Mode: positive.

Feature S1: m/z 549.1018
106.0404   37, 121.0631   32, 134.0377   26, 147.0400   30, 163.0387   35 <C9H7O3+>, 177.0550   406 <C10H9O3+>, 178.0575   38, 205.0489   92 <C11H9O4+>, 206.0561   56, 207.0636   35 <C11H11O4+>, 217.0473   42, 234.0504   37, 242.0549   33, 244.0381   35, 245.0410   60, 246.0456   25, 271.0585   43 <C15H11O5+>, 272.0255   28, 272.0559   25, 273.0372   114 <C14H9O6+>, 274.0405   32, 287.0529   67 <C15H11O6+>, 288.0573   41, 300.0282   31, 301.0344   749 <C15H9O7+>, 302.0413   202 <C15H10O7+•>, 303.0362   35, 315.0468   37, 316.0566   567 <C16H12O7+•>, 317.0625   85, 318.0709   35, 327.0474   33 <C17H11O7+>, 328.0208   76, 341.0306   36 <C17H9O8+>, 343.0436   118 <C17H11O8+>, 549.1026   1000 <C28H21O12+ precursor>
Annotation?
Best ion formula, uncertain: C28H21O12+. RT 16.4 min.

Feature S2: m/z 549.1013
134.0325   73, 147.0432   55 <C9H7O2+>, 149.0596   83 <C9H9O2+>, 163.0390   137 <C9H7O3+>, 177.0542   537 <C10H9O3+>, 178.0578   95, 183.0292   71 <C8H7O5+>, 184.1294   85, 228.0396   91, 243.0623   89, 245.0436   93 <C13H9O5+>, 273.0427   95, 280.0389   93, 286.0518   71, 287.0552   87 <C15H11O6+>, 288.0727   73, 290.0767   69, 300.0507   69, 301.0336   703 <C15H9O7+>, 302.0377   216, 306.6785   61, 313.0324   93 <C16H9O7+>, 313.0684   57 <C17H13O6+>, 313.1040   57, 315.0752   71, 316.0569   497 <C16H12O7+•>, 317.0577   85, 318.0646   79, 327.0453   67, 328.0258   139, 329.0304   117 <C16H9O8+>, 341.0349   81, 343.0469   131, 432.0926   95, 434.7178   61, 549.1014   1000 <C28H21O12+ precursor>
Which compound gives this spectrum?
Best ion formula, uncertain: C28H21O12+. RT 16.6 min.

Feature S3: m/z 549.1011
134.0389   26, 149.0601   23, 153.0193   31, 177.0538   379 <C10H9O3+>, 178.0571   53, 202.0245   20, 205.0547   20, 217.0475   19, 244.0385   34, 245.0402   34, 272.0271   24, 273.0393   153 <C14H9O6+>, 284.0305   50, 287.0575   34, 301.0333   656 <C15H9O7+>, 301.0746   19, 302.0394   122, 313.0342   30 <C16H9O7+>, 316.0582   319 <C16H12O7+•>, 317.0643   86, 318.0615   19, 324.0238   33, 328.0215   67, 329.0292   50 <C16H9O8+>, 341.0279   30 <C17H9O8+>, 342.0361   31, 343.0428   104 <C17H11O8+>, 343.0946   20, 344.0575   22, 357.0623   27, 416.0841   20, 419.0674   24, 456.0504   22, 457.0504   20, 474.0527   24, 549.1012   1000 <C28H21O12+ precursor>
What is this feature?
Best ion formula, uncertain: C28H21O12+. RT 16.4 min.

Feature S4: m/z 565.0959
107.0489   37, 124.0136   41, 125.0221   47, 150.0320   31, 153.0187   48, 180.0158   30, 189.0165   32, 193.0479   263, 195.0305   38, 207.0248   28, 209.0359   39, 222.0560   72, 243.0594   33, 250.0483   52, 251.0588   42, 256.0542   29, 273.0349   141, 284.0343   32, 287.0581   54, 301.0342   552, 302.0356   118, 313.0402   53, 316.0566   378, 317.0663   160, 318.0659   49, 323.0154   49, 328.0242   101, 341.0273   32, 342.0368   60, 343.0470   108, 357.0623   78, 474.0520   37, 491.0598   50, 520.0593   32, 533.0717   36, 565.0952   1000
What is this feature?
Ranked ion formulas (unconfirmed): C23H26NaO13S+ (100% of fragment height). RT 15.0 min.

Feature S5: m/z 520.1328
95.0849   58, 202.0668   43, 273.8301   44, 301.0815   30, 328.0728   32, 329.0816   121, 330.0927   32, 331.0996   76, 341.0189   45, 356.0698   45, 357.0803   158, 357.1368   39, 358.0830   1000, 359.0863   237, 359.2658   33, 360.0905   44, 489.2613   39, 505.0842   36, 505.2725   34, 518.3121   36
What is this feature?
Losses from the precursor: C6H10O5 to 358.0830. Small ions: 95.0849 C7H11+. RT 16.6 min.

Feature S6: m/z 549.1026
90.8823   27, 91.0535   37 <C7H7+>, 128.8674   44, 134.0376   56, 149.0645   31, 153.0196   51, 164.9323   39, 177.0547   203 <C10H9O3+>, 187.0407   41, 189.0556   29, 193.0475   37, 202.0244   26, 206.0607   33, 216.0748   32, 217.0528   70, 233.0409   33, 234.0565   55, 241.0616   31, 245.0448   119 <C13H9O5+>, 260.0698   31, 273.0416   133, 273.0810   28, 287.0530   86 <C15H11O6+>, 301.0342   684 <C15H9O7+>, 302.0346   120, 316.0564   458 <C16H12O7+•>, 317.0580   136, 317.0840   39, 324.0248   37, 328.0268   58, 342.0264   35, 343.0463   141 <C17H11O8+>, 344.0413   39, 344.0639   37, 373.0652   27, 549.1012   1000 <C28H21O12+ precursor>
What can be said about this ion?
Best ion formula, uncertain: C28H21O12+. RT 16.4 min.

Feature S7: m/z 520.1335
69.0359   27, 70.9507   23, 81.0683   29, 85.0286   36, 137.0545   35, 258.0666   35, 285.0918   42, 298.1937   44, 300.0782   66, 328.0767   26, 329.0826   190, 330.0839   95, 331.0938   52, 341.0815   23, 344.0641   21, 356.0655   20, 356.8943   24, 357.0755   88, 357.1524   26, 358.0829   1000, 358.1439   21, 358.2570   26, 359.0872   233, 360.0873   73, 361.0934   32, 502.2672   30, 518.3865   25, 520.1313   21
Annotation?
Losses from the precursor: C6H10O5 to 358.0829. Ranked ion formulas (unconfirmed): C29H23NNaO7+ (84% of fragment height). RT 16.6 min.

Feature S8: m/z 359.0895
91.1000   86, 95.0521   74, 139.0934   94, 215.0842   86 <C17H11+>, 229.1011   120 <C18H13+>, 234.0890   128, 242.0734   94 <C18H10O+•>, 255.0778   102, 255.1941   76, 260.0906   154, 273.0884   100, 275.1156   72, 285.0905   128 <C20H13O2+>, 286.0598   443, 287.0690   357 <C19H11O3+>, 288.0804   158, 300.0769   331 <C20H12O3+•>, 301.0852   222 <C20H13O3+>, 313.0844   148 <C21H13O3+>, 314.0917   180 <C21H14O3+•>, 315.0613   162, 315.1022   82 <C21H15O3+>, 316.0739   489 <C20H12O4+•>, 317.0826   90, 318.0895   102 <C20H14O4+•>, 328.0710   126 <C21H12O4+•>, 329.0789   363 <C21H13O4+>, 330.0862   325 <C21H14O4+•>, 331.0955   148 <C21H15O4+>, 342.0587   86, 342.0921   72, 344.0645   323, 345.0584   86, 349.2121   86, 356.0680   100, 359.0892   1000 <C22H15O5+ precursor>
Annotation?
C22H15O5+; most likely C22H14O5 as [M+H]+. No structure assigned. RT 16.6 min.
Candidates for C22H14O5 [M+H]+, with the chance of each: COc1ccc2c(c1)Oc1cc(O)ccc1C21OC(=O)c2c1ccc1c2C1 (in silico) 0.05; C=Cc1ccc2c(c1)C(=O)OC21c2ccc(O)cc2Oc2cc(O)ccc21 0.05; C=Cc1cccc2c1C(=O)OC21c2ccc(O)cc2Oc2cc(O)ccc21 0.04; none of these 0.86

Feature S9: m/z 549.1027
77.0384   54 <C6H5+>, 107.0518   67, 149.0574   86, 153.0176   50 <C7H5O4+>, 158.8422   81, 163.0376   52, 177.0559   385, 178.0596   132, 191.0350   65, 194.0482   72, 206.0538   97, 218.0167   58, 228.0391   47, 235.0643   77, 237.9793   45, 242.0610   74, 244.0791   85, 245.0427   236 <C13H9O5+>, 253.0460   63, 273.0393   434 <C14H9O6+>, 274.0424   45, 284.0341   72, 286.0416   77, 287.0606   58, 296.0372   79, 300.9357   49, 301.0350   760 <C15H9O7+>, 302.0422   216 <C15H10O7+•>, 312.0161   58, 316.0555   501 <C16H12O7+•>, 317.0619   175, 328.0208   341, 329.0179   72, 343.0447   115 <C17H11O8+>, 475.0504   45, 549.1011   1000 <C28H21O12+ precursor>
Which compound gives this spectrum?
Best ion formula, uncertain: C28H21O12+. RT 16.3 min.

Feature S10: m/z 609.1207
168.9570   92, 175.0422   102, 176.0096   95, 177.0516   87, 207.0639   189 <C11H11O4+>, 208.0708   102, 221.0502   66, 235.0595   80 <C12H11O5+>, 243.1209   58, 275.0562   131 <C14H11O6+>, 289.0680   63, 302.0403   172 <C15H10O7+•>, 303.0498   129 <C15H11O7+>, 316.0168   121, 317.0508   85 <C12H13O10+>, 331.0443   738 <C16H11O8+>, 331.0839   83, 332.0454   63, 340.0173   68, 340.0486   85, 345.0635   83, 346.0676   835 <C17H14O8+•>, 354.0279   66, 357.0639   104, 358.0387   117 <C10H14O14+•>, 372.0592   102, 373.0536   138 <C18H13O9+>, 375.0568   90 <C14H15O12+>, 381.0446   61 <C16H13O11+>, 381.1339   63 <C22H21O6+>, 504.0543   68, 508.0914   78, 523.0863   95 <C26H19O12+>, 554.1082   70, 593.0938   70 <C29H21O14+>, 609.1263   1000 <C30H25O14+ precursor>
Best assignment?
Best ion formula, uncertain: C30H25O14+. RT 15.1 min.

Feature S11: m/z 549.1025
103.0535   42 <C8H7+>, 134.0342   86, 153.0164   46, 161.0594   49 <C10H9O2+>, 177.0526   416, 177.0916   53, 189.0530   40 <C11H9O3+>, 205.0470   42, 223.0564   40, 233.0377   45, 234.0543   82, 245.0442   120 <C13H9O5+>, 273.0406   170, 287.0526   77 <C15H11O6+>, 301.0330   971 <C15H9O7+>, 302.0377   193, 303.0592   44, 312.0308   67, 316.0578   550 <C16H12O7+•>, 317.0613   106, 318.0767   65, 323.0217   52, 324.0267   71, 328.0228   106, 329.0142   49 <C12H9O11+>, 343.0494   158, 344.0486   65, 345.0428   55 <C13H13O11+>, 357.0599   100 <C18H13O8+>, 389.0500   44 <C18H13O10+>, 433.1020   61, 437.9410   44, 517.0714   52, 518.0821   39, 531.1058   43, 549.1037   1000 <C28H21O12+ precursor>
What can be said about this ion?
Best ion formula, uncertain: C28H21O12+. RT 16.4 min.

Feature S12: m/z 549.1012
106.0385   56, 134.0348   92, 153.0191   46, 177.0544   228 <C10H9O3+>, 177.0776   56, 205.0482   95 <C11H9O4+>, 206.0640   43, 207.0609   32, 245.0413   47, 259.0594   40 <C14H11O5+>, 272.0304   52, 272.0640   40, 273.0391   240 <C14H9O6+>, 275.0372   35, 284.0332   41, 287.0574   94, 301.0337   947 <C15H9O7+>, 301.0789   35, 302.0382   126, 303.0396   34, 313.0312   35, 316.0560   421 <C16H12O7+•>, 316.0836   61, 317.0591   113, 318.0667   33, 318.0945   35, 323.0190   74, 327.0472   35, 328.0198   117, 329.0291   64 <C16H9O8+>, 342.0372   34, 343.0425   102 <C17H11O8+>, 357.0538   55, 463.8021   46, 474.0536   64, 549.1009   1000 <C28H21O12+ precursor>
What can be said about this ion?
Best ion formula, uncertain: C28H21O12+. RT 16.4 min.

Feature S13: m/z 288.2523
57.0705   75 <C4H9+>, 58.0706   63, 67.0537   44 <C5H7+>, 70.0638   256, 71.0896   60, 88.0765   612 <C4H10NO+>, 89.0802   55, 91.0567   64, 96.0876   64, 106.0865   1000 <C4H12NO2+>, 106.1199   64, 107.0897   75, 108.0884   41, 123.0441   72, 136.0988   77, 163.0408   89, 164.0516   61, 169.1586   49 <C11H21O+>, 227.2015   99 <C14H27O2+>, 228.2067   57, 270.2337   44
Identity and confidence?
[M+H]+ of C16H33NO3; a weak lead is Lauryl diethanolamide, CCCCCCCCCCCC(=O)N(CCO)CCO or something close to it. Likely class: Fatty Acyls. RT 16.2 min.
Candidates for C16H33NO3 [M+H]+, with the chance of each: Lauryl diethanolamide, CCCCCCCCCCCC(=O)N(CCO)CCO 0.65; none of these 0.35

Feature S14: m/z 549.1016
115.0581   22, 149.0623   25, 153.0177   71 <C7H5O4+>, 161.1041   22, 163.0539   33 <C13H7+>, 177.0531   312, 178.0567   22, 191.0333   30, 205.0476   104, 206.0577   72, 217.0518   32, 233.0428   40 <C12H9O5+>, 234.0568   30, 244.0368   37, 245.0426   41 <C13H9O5+>, 269.0437   32, 273.0399   125 <C14H9O6+>, 274.0406   31, 284.0285   46, 287.0508   55, 301.0343   812 <C15H9O7+>, 302.0342   74, 313.0307   28, 316.0582   351 <C16H12O7+•>, 317.0617   64, 324.0267   27, 328.0199   137, 341.0288   26, 343.0426   118 <C17H11O8+>, 344.0512   36, 351.6530   26, 357.0621   33, 419.0779   24, 474.0553   40, 502.0608   24, 549.1047   1000 <C28H21O12+ precursor>
What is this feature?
Best ion formula, uncertain: C28H21O12+. RT 16.4 min.

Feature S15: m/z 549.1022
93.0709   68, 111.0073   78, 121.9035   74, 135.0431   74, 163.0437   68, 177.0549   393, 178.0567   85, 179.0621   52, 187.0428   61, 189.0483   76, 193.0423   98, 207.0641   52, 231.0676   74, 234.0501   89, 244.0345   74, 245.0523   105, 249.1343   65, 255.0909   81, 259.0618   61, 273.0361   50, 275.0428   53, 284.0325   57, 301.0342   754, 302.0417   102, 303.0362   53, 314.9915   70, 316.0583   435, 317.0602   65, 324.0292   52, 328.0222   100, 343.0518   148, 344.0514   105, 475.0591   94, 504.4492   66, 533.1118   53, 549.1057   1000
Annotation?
Small ions: 111.0073 C5H3O3+. RT 16.3 min.

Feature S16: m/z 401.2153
55.0534   359 <C4H7+>, 83.0510   82, 101.0588   271 <C5H9O2+>, 101.0770   60, 102.0896   80, 111.0444   205 <C6H7O2+>, 112.0465   173, 129.0539   522 <C6H9O3+>, 129.0970   52, 130.0593   195, 147.0202   120, 147.0662   221, 153.0933   88, 165.0967   64, 169.0458   78, 183.0109   48, 183.1057   277, 183.1508   82, 196.1093   76, 201.1111   1000 <C10H17O4+>, 202.1139   50, 203.1183   64, 235.9818   40, 251.0667   106, 255.1613   167, 273.1721   64, 364.2708   54, 366.1984   70, 375.3103   72, 388.0027   44, 401.2164   157 <C20H33O8+ precursor>
What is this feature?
Best ion formula, uncertain: C20H33O8+. This scan alone may not settle the call. RT 15.7 min.

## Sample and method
Organism or sample type: Nepenthes x ventrata
Mass spectrometer: Bruker Daltonics maXis series
Study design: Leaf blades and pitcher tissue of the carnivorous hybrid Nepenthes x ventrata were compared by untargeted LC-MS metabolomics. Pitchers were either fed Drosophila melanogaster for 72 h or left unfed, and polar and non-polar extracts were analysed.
Sample metadata: material: leaf blade; time: 72 h; method: concentrated injection, positive mode; treatment: fed Drosophila melanogaster; extract: polar (methanol buffer)
Data set: MetaboLights MTBLS1783 - GNPS Metabolomics Analysis Reveals Tissue-Specific Metabolite Compositions in Leaf Blade and Traps of Carnivorous Nepenthes Plants.
Keywords: GNPS Metabolomics MetaboLights
